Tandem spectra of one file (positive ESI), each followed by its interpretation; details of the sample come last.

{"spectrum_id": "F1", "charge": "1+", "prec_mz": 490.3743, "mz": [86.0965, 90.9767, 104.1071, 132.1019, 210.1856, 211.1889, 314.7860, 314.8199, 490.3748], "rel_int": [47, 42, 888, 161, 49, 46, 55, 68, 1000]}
Likely LDGCC 16:0, CCCCCCCCCCCCCCCC(=O)OCC(O)COC(OCC[N+](C)(C)C)C(=O)[O-] or a close isomer (C26H51NO7, [M+H]+). (p = 0.80). tR 10.0 min.
Peak formulas, by exact mass: m/z 86.0965 C5H12N+ | m/z 104.1071 C5H14NO+ | m/z 132.1019 C6H14NO2+ | m/z 210.1856 C13H24NO+ | m/z 490.3748 precursor
Possible structures for C26H51NO7 [M+H]+ (probability): LDGCC 16:0, CCCCCCCCCCCCCCCC(=O)OCC(O)COC(OCC[N+](C)(C)C)C(=O)[O-] (80%) | something else (20%)

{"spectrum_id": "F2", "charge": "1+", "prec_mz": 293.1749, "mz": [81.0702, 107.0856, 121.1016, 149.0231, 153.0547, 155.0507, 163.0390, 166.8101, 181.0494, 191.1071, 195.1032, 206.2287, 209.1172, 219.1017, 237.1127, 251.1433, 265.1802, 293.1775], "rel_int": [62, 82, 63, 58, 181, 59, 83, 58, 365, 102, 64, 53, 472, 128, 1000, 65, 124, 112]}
Likely formula C17H24O4 ([M+H]+, ion C17H25O4+). (p = 0.81). tR 10.0 min.
Peak formulas, by exact mass: m/z 81.0702 C6H9+ | m/z 107.0856 C8H11+ | m/z 121.1016 C9H13+ | m/z 149.0231 C8H5O3+ | m/z 153.0547 C8H9O3+ | m/z 163.0390 C9H7O3+ | m/z 181.0494 C9H9O4+ | m/z 191.1071 C12H15O2+ | m/z 209.1172 C12H17O3+ (loss of C5H8O) | m/z 219.1017 C13H15O3+ (loss of C4H10O) | m/z 237.1127 C13H17O4+ (loss of C4H8) | m/z 265.1802 C16H25O3+ (loss of CO) | m/z 293.1775 precursor

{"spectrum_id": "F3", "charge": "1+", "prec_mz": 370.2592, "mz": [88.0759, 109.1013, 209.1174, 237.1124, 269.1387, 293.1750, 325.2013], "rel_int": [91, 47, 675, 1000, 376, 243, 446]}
Ion formula probably C20H36NO5+. (p = 0.58). tR 10.0 min.
Peak formulas, by exact mass: m/z 109.1013 C8H13+ | m/z 209.1174 C12H17O3+ | m/z 269.1387 C14H21O5+ | m/z 293.1750 C17H25O4+ (loss of C3H11NO) | m/z 325.2013 C18H29O5+ (loss of C2H7N)

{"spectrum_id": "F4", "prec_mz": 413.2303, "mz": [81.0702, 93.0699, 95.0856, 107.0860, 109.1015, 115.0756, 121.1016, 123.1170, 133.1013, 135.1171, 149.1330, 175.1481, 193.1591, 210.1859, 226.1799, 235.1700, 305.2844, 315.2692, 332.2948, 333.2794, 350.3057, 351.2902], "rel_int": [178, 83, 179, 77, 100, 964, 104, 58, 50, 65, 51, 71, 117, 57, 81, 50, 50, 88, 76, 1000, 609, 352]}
The ion is C18H38O8P+. A better scan would help confirm this. Some main peaks are unassigned, so the spectrum may be mixed. tR 10.1 min.

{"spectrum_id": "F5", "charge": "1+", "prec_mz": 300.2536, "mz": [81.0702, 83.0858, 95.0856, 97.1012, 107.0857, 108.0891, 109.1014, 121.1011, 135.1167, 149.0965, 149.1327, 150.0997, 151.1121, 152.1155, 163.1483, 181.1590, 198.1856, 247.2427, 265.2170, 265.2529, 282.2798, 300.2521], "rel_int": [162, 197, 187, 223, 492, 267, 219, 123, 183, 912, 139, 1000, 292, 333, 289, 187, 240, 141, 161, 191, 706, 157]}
Ion formula probably C17H34NO3+. (p = 0.72). tR 10.2 min.
Peak formulas, by exact mass: m/z 81.0702 C6H9+ | m/z 83.0858 C6H11+ | m/z 95.0856 C7H11+ | m/z 97.1012 C7H13+ | m/z 107.0857 C8H11+ | m/z 109.1014 C8H13+ | m/z 121.1011 C9H13+ | m/z 135.1167 C10H15+ | m/z 149.0965 C10H13O+ | m/z 149.1327 C11H17+ | m/z 151.1121 C10H15O+ | m/z 163.1483 C12H19+ | m/z 181.1590 C12H21O+ | m/z 198.1856 C12H24NO+ | m/z 265.2170 C17H29O2+ (loss of H2O + NH3) | m/z 300.2521 precursor

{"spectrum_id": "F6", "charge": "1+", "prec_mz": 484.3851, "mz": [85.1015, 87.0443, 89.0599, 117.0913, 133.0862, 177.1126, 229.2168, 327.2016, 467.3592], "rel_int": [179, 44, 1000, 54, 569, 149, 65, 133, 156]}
Tentatively CCCCCCCCCCOCCOCCOCCOCCOCCOCCOCCO or a related isomer (C24H50O8, [M+NH4]+). Likely class: Organooxygen compounds. (p = 0.66). tR 10.2 min.
Peak formulas, by exact mass: m/z 85.1015 C6H13+ | m/z 87.0443 C4H7O2+ | m/z 89.0599 C4H9O2+ | m/z 117.0913 C6H13O2+ | m/z 133.0862 C6H13O3+ | m/z 177.1126 C8H17O4+ | m/z 229.2168 C14H29O2+ | m/z 327.2016 C14H31O8+ | m/z 467.3592 C24H51O8+ (loss of NH3)
Possible structures for C24H50O8 [M+NH4]+ (probability): CCCCCCCCCCOCCOCCOCCOCCOCCOCCOCCO (66%) | something else (34%)

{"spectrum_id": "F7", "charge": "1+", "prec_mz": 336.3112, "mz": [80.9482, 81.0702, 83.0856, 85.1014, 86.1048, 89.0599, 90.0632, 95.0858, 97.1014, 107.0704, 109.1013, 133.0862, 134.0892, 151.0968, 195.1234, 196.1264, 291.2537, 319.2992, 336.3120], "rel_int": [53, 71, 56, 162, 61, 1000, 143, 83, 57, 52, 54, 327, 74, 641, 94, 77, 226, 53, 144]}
Likely Triethylene Glycol Monododecyl Ether, CCCCCCCCCCCCOCCOCCOCCO or a close isomer (C18H38O4, [M+NH4]+). (p = 0.86). tR 10.2 min.
Peak formulas, by exact mass: m/z 81.0702 C6H9+ | m/z 83.0856 C6H11+ | m/z 85.1014 C6H13+ | m/z 95.0858 C7H11+ | m/z 97.1014 C7H13+ | m/z 107.0704 C4H11O3+ | m/z 109.1013 C8H13+ | m/z 151.0968 C6H15O4+ | m/z 291.2537 C16H35O4+ (loss of C2H7N) | m/z 336.3120 precursor
Possible structures for C18H38O4 [M+NH4]+ (probability): Triethylene Glycol Monododecyl Ether, CCCCCCCCCCCCOCCOCCOCCO (43%) | something else (57%)

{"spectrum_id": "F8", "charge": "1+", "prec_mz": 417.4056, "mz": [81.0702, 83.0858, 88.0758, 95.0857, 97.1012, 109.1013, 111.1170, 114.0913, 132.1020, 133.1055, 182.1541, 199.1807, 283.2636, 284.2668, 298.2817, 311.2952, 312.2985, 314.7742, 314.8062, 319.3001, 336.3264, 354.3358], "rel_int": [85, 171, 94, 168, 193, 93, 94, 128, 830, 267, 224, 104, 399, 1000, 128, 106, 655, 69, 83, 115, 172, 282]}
By mass alone: 132.1020 C6H14NO2+, 114.0913 C6H12NO+, 111.1170 C8H15+, 109.1013 C8H13+, 97.1012 C7H13+, 95.0857 C7H11+, 88.0758 C4H10NO+, 83.0858 C6H11+, 81.0702 C6H9+. tR 10.3 min.

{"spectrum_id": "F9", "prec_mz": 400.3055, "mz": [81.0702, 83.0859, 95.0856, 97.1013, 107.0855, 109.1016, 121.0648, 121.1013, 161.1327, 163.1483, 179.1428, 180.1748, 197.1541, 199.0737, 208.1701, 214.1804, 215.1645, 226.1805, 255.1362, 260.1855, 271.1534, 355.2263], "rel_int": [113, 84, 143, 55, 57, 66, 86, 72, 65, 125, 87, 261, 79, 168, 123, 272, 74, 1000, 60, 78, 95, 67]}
Ion formula probably C22H42NO5+. A better scan would help confirm this. (p = 0.86). tR 10.3 min.
Peak formulas, by exact mass: m/z 81.0702 C6H9+ | m/z 83.0859 C6H11+ | m/z 95.0856 C7H11+ | m/z 97.1013 C7H13+ | m/z 107.0855 C8H11+ | m/z 109.1016 C8H13+ | m/z 121.0648 C8H9O+ | m/z 121.1013 C9H13+ | m/z 161.1327 C12H17+ | m/z 163.1483 C12H19+ | m/z 179.1428 C12H19O+ | m/z 180.1748 C12H22N+ | m/z 197.1541 C12H21O2+ | m/z 208.1701 C13H22NO+ | m/z 214.1804 C12H24NO2+ | m/z 215.1645 C12H23O3+ | m/z 226.1805 C13H24NO2+ | m/z 260.1855 C13H26NO4+

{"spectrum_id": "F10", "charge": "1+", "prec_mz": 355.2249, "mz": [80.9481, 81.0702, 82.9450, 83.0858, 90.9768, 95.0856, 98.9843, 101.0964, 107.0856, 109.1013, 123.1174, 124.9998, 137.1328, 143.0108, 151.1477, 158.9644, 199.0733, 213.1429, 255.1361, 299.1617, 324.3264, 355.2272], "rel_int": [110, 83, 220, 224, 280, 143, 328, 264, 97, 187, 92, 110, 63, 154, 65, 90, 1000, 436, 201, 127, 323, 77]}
Ion formula probably C23H31O3+. Some main peaks are unassigned, so the spectrum may be mixed. tR 10.3 min.

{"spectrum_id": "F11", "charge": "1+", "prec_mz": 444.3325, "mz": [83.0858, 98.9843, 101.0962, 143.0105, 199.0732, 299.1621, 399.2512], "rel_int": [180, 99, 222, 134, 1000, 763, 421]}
Likely formula C24H42O6 ([M+NH4]+, ion C24H46NO6+). Some main peaks are unassigned, so the spectrum may be mixed. tR 10.3 min.

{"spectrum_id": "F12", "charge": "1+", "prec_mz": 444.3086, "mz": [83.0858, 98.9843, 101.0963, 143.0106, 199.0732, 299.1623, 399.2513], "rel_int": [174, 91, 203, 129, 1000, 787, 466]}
Likely formula C20H43O7P ([M+NH4]+, ion C20H47NO7P+). (p = 0.85). tR 10.4 min.
Peak formulas, by exact mass: m/z 83.0858 C6H11+ | m/z 98.9843 H4O4P+ | m/z 101.0963 C6H13O+ | m/z 143.0106 C2H8O5P+ | m/z 199.0732 C6H16O5P+ | m/z 299.1623 C12H28O6P+ | m/z 399.2513 C18H40O7P+ (loss of C2H7N)
Possible structures for C20H43O7P [M+NH4]+ (probability): CCCCCCOCCOP(=O)(OCCOCCCC)OCCOCCCC (in silico) (10%) | something else (90%)

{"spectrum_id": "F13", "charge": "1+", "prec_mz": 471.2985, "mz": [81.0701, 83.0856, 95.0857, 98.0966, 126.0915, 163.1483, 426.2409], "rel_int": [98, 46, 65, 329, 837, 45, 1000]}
Precursor loses C2H7N to 426.2409. By mass alone: 126.0915 C7H12NO+, 98.0966 C6H12N+, 95.0857 C7H11+, 81.0701 C6H9+. tR 10.5 min.

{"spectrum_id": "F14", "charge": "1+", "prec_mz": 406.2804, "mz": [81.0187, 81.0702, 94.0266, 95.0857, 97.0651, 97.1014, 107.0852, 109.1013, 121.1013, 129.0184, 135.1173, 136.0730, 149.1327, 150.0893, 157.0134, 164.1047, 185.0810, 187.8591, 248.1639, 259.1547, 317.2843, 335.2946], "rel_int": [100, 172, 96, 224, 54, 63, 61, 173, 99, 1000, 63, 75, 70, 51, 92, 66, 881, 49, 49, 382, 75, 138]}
Tentatively CCCCCCOC(=O)C(O)(CC(=O)OCCCC)CC(=O)OCCCC or a related isomer (C20H36O7, [M+NH4]+). Likely class: Carboxylic acids and derivatives. (p = 0.51). tR 10.5 min.
Peak formulas, by exact mass: m/z 81.0187 CH5O4+ | m/z 81.0702 C6H9+ | m/z 95.0857 C7H11+ | m/z 97.0651 C6H9O+ | m/z 97.1014 C7H13+ | m/z 107.0852 C8H11+ | m/z 109.1013 C8H13+ | m/z 121.1013 C9H13+ | m/z 129.0184 C5H5O4+ | m/z 135.1173 C10H15+ | m/z 149.1327 C11H17+ | m/z 157.0134 C6H5O5+ | m/z 185.0810 C9H13O4+ | m/z 259.1547 C13H23O5+
Possible structures for C20H36O7 [M+NH4]+ (probability): CCCCCCOC(=O)C(O)(CC(=O)OCCCC)CC(=O)OCCCC (8%) | CCCCCCOC(=O)CC(O)(CC(=O)OCCCC)C(=O)OCCCC (in silico) (4%) | something else (88%)

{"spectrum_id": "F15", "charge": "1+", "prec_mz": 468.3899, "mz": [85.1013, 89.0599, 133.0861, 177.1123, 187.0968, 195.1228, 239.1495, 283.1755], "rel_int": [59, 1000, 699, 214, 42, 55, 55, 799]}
Likely formula C24H50O7 ([M+NH4]+, ion C24H54NO7+). Likely class: Organooxygen compounds. (p = 0.84). tR 10.5 min.
Peak formulas, by exact mass: m/z 85.1013 C6H13+ | m/z 187.0968 C9H15O4+ | m/z 195.1228 C8H19O5+ | m/z 239.1495 C10H23O6+ | m/z 283.1755 C12H27O7+
Possible structures for C24H50O7 [M+NH4]+ (probability): Hexaethylene glycol monododecyl ether, CCCCCCCCCCCCOCCOCCOCCOCCOCCOCCO (29%) | CCCCCCCCCCC(C)OCCOCCOCCOCCOCCOCCO (in silico) (5%) | something else (66%)

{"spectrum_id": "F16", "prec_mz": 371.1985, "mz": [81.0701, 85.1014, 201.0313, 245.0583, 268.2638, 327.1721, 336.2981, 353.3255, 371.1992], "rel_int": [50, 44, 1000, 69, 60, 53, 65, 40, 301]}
Ion formula probably C21H32KO3+. This ion alone may not settle the call. (p = 0.57). tR 10.5 min.
Peak formulas, by exact mass: m/z 81.0701 C6H9+ | m/z 85.1014 C6H13+ | m/z 201.0313 C10H10KO2+ | m/z 245.0583 C12H14KO3+ | m/z 327.1721 C19H28KO2+ (loss of C2H4O) | m/z 371.1992 precursor

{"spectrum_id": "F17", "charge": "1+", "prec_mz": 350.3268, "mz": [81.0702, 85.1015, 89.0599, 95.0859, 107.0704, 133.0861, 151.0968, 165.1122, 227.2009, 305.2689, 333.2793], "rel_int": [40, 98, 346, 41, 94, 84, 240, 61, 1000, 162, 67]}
The ion is C19H44NO4+. A better scan would help confirm this. Some main peaks are unassigned, so the spectrum may be mixed. tR 10.5 min.

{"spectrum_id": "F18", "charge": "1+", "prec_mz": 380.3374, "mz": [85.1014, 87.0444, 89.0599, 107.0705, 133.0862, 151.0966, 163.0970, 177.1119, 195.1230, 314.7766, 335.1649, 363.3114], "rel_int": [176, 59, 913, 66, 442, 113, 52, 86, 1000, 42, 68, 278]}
Likely 3,6,9,12-Tetraoxatetracosan-1-ol, CCCCCCCCCCCCOCCOCCOCCOCCO or a close isomer (C20H42O5, [M+NH4]+). (p = 0.90). tR 10.5 min.
Peak formulas, by exact mass: m/z 85.1014 C6H13+ | m/z 87.0444 C4H7O2+ | m/z 107.0705 C4H11O3+ | m/z 151.0966 C6H15O4+ | m/z 163.0970 C7H15O4+ | m/z 195.1230 C8H19O5+ | m/z 363.3114 C20H43O5+ (loss of NH3)
Possible structures for C20H42O5 [M+NH4]+ (probability): 3,6,9,12-Tetraoxatetracosan-1-ol, CCCCCCCCCCCCOCCOCCOCCOCCO (41%) | 2-[2-[2-[2-(3-methylundecoxy)ethoxy]ethoxy]ethoxy]ethanol, CCCCCCCCC(C)CCOCCOCCOCCOCCO (6%) | something else (53%)

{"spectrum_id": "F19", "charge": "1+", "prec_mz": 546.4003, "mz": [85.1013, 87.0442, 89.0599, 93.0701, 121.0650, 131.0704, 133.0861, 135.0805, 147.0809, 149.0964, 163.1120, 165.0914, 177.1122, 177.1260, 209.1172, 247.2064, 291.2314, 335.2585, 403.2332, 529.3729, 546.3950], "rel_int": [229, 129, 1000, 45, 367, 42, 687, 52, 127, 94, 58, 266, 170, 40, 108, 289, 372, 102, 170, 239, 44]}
Tentatively CCCCCCCCCc1ccc(OCCOCCOCCOCCOCCOCCOCCO)cc1 or a related isomer (C29H52O8, [M+NH4]+). Likely class: Benzene and substituted derivatives. (p = 0.52). tR 10.6 min.
Peak formulas, by exact mass: m/z 85.1013 C6H13+ | m/z 87.0442 C4H7O2+ | m/z 93.0701 C7H9+ | m/z 121.0650 C8H9O+ | m/z 131.0704 C6H11O3+ | m/z 135.0805 C9H11O+ | m/z 147.0809 C10H11O+ | m/z 149.0964 C10H13O+ | m/z 163.1120 C11H15O+ | m/z 165.0914 C10H13O2+ | m/z 209.1172 C12H17O3+ | m/z 247.2064 C17H27O+ | m/z 291.2314 C19H31O2+ | m/z 403.2332 C20H35O8+ | m/z 529.3729 C29H53O8+ (loss of NH3) | m/z 546.3950 precursor
Possible structures for C29H52O8 [M+NH4]+ (probability): CCCCCCCCCc1ccc(OCCOCCOCCOCCOCCOCCOCCO)cc1 (22%) | CCCCCCC(C)(C)c1ccc(OCCOCCOCCOCCOCCOCCOCCO)cc1 (18%) | something else (60%)

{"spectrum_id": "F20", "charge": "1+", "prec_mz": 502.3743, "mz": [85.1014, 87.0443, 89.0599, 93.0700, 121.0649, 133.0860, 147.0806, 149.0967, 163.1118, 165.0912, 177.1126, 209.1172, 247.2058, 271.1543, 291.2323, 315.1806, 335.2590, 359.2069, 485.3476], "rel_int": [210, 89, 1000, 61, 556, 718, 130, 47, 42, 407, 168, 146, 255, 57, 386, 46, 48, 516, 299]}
Tentatively CCCCCCCCCc1ccc(OCCOCCOCCOCCOCCOCCO)cc1 or a related isomer (C27H48O7, [M+NH4]+). Likely class: Benzene and substituted derivatives. (p = 0.51). tR 10.6 min.
Peak formulas, by exact mass: m/z 85.1014 C6H13+ | m/z 87.0443 C4H7O2+ | m/z 93.0700 C7H9+ | m/z 121.0649 C8H9O+ | m/z 147.0806 C10H11O+ | m/z 149.0967 C10H13O+ | m/z 163.1118 C11H15O+ | m/z 165.0912 C10H13O2+ | m/z 209.1172 C12H17O3+ | m/z 247.2058 C17H27O+ | m/z 271.1543 C14H23O5+ | m/z 315.1806 C16H27O6+ | m/z 359.2069 C18H31O7+ | m/z 485.3476 C27H49O7+ (loss of NH3)
Possible structures for C27H48O7 [M+NH4]+ (probability): CCCCCCC(C)(C)c1ccc(OCCOCCOCCOCCOCCOCCO)cc1 (21%) | CCCCCCCCCc1ccc(OCCOCCOCCOCCOCCOCCO)cc1 (14%) | something else (65%)

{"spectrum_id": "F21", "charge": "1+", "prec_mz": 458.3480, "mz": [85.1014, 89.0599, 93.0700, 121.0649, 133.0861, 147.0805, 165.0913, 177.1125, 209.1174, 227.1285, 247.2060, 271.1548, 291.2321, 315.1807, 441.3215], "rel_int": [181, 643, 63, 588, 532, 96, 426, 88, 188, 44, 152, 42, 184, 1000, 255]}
Tentatively CCCCCCCCCc1ccc(OCCOCCOCCOCCOCCO)cc1 or a related isomer (C25H44O6, [M+NH4]+). Likely class: Benzene and substituted derivatives. (p = 0.51). tR 10.6 min.
Peak formulas, by exact mass: m/z 85.1014 C6H13+ | m/z 93.0700 C7H9+ | m/z 121.0649 C8H9O+ | m/z 147.0805 C10H11O+ | m/z 165.0913 C10H13O2+ | m/z 209.1174 C12H17O3+ | m/z 227.1285 C12H19O4+ | m/z 247.2060 C17H27O+ | m/z 271.1548 C14H23O5+ | m/z 315.1807 C16H27O6+ | m/z 441.3215 C25H45O6+ (loss of NH3)
Possible structures for C25H44O6 [M+NH4]+ (probability): CCCCCCC(C)(C)c1ccc(OCCOCCOCCOCCOCCO)cc1 (28%) | CCCCCCCCCc1ccc(OCCOCCOCCOCCOCCO)cc1 (14%) | something else (58%)

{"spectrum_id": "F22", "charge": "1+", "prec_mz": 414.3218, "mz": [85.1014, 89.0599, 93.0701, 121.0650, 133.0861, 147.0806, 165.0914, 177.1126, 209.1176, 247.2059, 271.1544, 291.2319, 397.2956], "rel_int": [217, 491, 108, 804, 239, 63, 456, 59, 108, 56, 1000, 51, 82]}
Likely formula C23H40O5 ([M+NH4]+, ion C23H44NO5+). (p = 1.00). tR 10.6 min.
Peak formulas, by exact mass: m/z 85.1014 C6H13+ | m/z 93.0701 C7H9+ | m/z 121.0650 C8H9O+ | m/z 147.0806 C10H11O+ | m/z 165.0914 C10H13O2+ | m/z 209.1176 C12H17O3+ | m/z 271.1544 C14H23O5+ | m/z 397.2956 C23H41O5+ (loss of NH3)
Possible structures for C23H40O5 [M+NH4]+ (probability): CCCCCCC(C)(C)c1ccc(OCCOCCOCCOCCO)cc1 (30%) | something else (70%)

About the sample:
Source given for the study: Ocean Environmental Samples
Acquired on: Q Exactive
Study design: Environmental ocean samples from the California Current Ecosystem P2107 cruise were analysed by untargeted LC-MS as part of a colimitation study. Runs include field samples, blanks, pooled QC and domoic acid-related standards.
This injection: method: Q Exactive
Study: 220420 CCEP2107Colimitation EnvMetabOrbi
Tags: Ocean
MassIVE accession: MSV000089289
